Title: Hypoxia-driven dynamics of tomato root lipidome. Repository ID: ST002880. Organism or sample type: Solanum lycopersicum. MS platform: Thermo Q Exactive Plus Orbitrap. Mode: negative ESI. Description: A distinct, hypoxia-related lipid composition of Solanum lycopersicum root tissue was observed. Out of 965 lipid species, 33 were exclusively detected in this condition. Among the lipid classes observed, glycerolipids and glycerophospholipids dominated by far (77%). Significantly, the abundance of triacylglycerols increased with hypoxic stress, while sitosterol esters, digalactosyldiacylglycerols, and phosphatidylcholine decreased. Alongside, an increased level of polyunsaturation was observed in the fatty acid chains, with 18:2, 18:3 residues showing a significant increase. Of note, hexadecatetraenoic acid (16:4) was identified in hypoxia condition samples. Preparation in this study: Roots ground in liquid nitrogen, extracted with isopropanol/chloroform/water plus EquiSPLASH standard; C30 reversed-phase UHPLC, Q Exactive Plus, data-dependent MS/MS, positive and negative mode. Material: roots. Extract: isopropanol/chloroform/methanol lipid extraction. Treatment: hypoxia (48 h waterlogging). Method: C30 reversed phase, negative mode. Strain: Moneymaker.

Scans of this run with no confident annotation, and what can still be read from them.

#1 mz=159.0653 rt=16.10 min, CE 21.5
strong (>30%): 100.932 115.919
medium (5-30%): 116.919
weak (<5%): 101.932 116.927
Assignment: Reads as inorganic or metal-containing ion. The spectrum may be mixed.

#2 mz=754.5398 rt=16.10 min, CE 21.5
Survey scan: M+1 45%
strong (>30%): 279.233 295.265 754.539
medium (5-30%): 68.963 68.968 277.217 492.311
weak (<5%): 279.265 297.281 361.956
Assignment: Ion C42H77NO8P-, likely [M-H]- of C42H78NO8P; structure open. Class: Glycerophospholipids.
Peak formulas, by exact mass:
- 277.217: C18H29O2-
- 279.233: C18H31O2-
- 295.265: C19H35O2-
- 754.539: precursor

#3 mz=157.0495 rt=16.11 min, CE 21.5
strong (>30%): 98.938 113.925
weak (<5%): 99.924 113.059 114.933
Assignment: Reads as inorganic or metal-containing ion. The spectrum may be mixed.

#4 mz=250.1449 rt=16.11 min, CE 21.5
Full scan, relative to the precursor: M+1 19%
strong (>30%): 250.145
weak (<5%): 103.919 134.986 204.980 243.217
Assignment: Reads as inorganic or metal-containing ion. A better scan would help confirm this.

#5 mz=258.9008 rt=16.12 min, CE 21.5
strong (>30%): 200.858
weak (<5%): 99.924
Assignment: Reads as inorganic or metal-containing ion. A better scan would help confirm this.

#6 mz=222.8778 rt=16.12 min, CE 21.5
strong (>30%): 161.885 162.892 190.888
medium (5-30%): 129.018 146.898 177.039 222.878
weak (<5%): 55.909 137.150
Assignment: Reads as inorganic or metal-containing ion.

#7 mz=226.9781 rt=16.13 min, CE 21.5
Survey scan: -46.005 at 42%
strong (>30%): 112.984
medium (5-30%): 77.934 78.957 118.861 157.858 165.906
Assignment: Reads as inorganic or metal-containing ion.

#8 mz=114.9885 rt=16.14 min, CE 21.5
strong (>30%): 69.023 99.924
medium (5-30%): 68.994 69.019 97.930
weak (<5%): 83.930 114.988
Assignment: Reads as inorganic or metal-containing ion. A better scan would help confirm this. The spectrum may be mixed.

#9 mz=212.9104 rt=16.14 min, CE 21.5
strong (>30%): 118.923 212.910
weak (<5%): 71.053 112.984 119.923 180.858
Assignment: Reads as inorganic or metal-containing ion.

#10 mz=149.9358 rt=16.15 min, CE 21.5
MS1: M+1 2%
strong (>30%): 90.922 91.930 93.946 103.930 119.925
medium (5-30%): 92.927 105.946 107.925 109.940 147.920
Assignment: Reads as inorganic or metal-containing ion.

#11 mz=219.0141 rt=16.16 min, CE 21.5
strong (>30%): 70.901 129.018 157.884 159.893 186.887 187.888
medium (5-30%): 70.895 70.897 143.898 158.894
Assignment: Reads as inorganic or metal-containing ion. The spectrum may be mixed.

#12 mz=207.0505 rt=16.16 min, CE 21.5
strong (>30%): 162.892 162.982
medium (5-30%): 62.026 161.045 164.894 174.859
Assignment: Reads as inorganic or metal-containing ion. The spectrum may be mixed.

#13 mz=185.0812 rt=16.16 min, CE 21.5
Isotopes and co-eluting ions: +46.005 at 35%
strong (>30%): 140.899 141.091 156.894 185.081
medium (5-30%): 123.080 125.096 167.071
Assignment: Losses from the precursor: CO2 to 141.091.

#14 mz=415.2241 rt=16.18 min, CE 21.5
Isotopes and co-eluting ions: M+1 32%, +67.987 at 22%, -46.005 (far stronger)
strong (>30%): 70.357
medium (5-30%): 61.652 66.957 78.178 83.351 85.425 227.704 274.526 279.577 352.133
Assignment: Ion formula probably C23H31N2O5-. This ion alone may not settle the call. Much of the strong signal is not assigned to this ion.

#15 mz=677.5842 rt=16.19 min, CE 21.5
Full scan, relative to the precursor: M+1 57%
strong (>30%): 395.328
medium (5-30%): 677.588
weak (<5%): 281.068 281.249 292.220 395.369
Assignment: Ion formula probably C41H77N2O5-. Class: Carboxylic acids and derivatives.
Structure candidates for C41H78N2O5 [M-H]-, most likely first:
- CCCCCCCCC=CCCCCCCCC(=O)OC(CCCCCCCCC)CCCCCCCC(=O)NC(CCCN)C(=O)O (0.22)
- not listed (0.78)
Peak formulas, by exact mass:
- 395.328: C23H43N2O3-
- 677.588: precursor

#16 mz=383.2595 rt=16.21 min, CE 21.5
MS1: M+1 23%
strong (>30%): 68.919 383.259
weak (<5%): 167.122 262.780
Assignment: Ion formula probably C25H35O3-.

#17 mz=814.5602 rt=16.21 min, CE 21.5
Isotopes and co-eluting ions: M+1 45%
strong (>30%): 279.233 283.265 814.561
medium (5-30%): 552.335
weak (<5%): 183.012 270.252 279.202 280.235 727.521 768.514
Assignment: Ion formula probably C42H82NNaO10P-. This ion alone may not settle the call.
Peak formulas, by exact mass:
- 279.233: C18H31O2-
- 283.265: C18H35O2-
- 768.514: C40H76NNaO9P- (C2H6O lost)
- 814.561: precursor

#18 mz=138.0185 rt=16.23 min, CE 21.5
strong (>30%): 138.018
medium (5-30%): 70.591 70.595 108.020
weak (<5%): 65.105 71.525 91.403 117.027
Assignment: Reads as inorganic or metal-containing ion. A better scan would help confirm this.

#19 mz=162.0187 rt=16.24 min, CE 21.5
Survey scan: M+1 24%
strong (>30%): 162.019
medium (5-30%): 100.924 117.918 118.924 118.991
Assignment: Reads as inorganic or metal-containing ion.

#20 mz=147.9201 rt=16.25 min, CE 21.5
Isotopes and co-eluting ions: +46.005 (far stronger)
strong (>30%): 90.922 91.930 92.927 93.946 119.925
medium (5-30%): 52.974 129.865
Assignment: Reads as inorganic or metal-containing ion.

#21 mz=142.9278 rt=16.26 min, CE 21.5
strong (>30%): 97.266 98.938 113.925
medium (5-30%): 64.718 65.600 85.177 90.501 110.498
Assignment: Reads as inorganic or metal-containing ion. A better scan would help confirm this. The spectrum may be mixed.

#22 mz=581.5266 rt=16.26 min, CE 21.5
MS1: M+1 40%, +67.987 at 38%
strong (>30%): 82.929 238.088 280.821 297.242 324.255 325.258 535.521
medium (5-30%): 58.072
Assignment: Ion formula probably C35H69N2O4-.

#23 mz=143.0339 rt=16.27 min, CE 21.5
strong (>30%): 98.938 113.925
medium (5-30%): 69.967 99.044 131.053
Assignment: Reads as inorganic or metal-containing ion. A better scan would help confirm this. The spectrum may be mixed.

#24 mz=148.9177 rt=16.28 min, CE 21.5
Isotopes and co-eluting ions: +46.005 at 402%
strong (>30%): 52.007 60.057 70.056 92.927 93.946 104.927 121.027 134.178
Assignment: Reads as inorganic or metal-containing ion. A better scan would help confirm this.

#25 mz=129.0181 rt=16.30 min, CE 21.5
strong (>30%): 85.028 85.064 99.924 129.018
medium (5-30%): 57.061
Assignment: Reads as inorganic or metal-containing ion. A better scan would help confirm this. The spectrum may be mixed.

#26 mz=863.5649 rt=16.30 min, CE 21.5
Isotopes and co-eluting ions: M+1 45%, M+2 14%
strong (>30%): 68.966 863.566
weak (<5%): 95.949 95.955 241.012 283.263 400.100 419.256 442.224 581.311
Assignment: Ion formula probably C45H84O13P-. A better scan would help confirm this.

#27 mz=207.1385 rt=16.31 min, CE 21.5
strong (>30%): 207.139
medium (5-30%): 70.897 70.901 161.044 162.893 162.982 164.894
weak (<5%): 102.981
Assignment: Reads as inorganic or metal-containing ion. The spectrum may be mixed.

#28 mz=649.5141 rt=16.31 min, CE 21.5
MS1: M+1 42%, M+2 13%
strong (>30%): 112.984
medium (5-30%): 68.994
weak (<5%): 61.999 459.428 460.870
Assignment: Reads as inorganic or metal-containing ion.

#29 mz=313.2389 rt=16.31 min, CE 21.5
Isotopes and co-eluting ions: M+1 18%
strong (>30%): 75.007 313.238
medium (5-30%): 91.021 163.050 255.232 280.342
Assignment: Ion formula probably C18H33O4-.

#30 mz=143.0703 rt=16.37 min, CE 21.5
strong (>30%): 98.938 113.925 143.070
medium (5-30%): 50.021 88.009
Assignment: Reads as inorganic or metal-containing ion. A better scan would help confirm this. The spectrum may be mixed.

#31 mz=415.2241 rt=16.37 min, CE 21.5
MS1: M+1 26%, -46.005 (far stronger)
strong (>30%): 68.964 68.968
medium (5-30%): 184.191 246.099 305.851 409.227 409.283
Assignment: Ion formula probably C23H31N2O5-. This ion alone may not settle the call. Much of the strong signal is not assigned to this ion.

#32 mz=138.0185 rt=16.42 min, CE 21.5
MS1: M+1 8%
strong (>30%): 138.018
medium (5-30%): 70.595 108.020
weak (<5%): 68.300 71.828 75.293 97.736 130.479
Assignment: Reads as inorganic or metal-containing ion. A better scan would help confirm this.

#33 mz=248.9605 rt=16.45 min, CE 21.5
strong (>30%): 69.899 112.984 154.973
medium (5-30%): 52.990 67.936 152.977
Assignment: Reads as inorganic or metal-containing ion.

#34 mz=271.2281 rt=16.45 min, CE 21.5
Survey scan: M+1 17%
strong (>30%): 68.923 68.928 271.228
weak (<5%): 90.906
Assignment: Ion formula probably C16H31O3-.
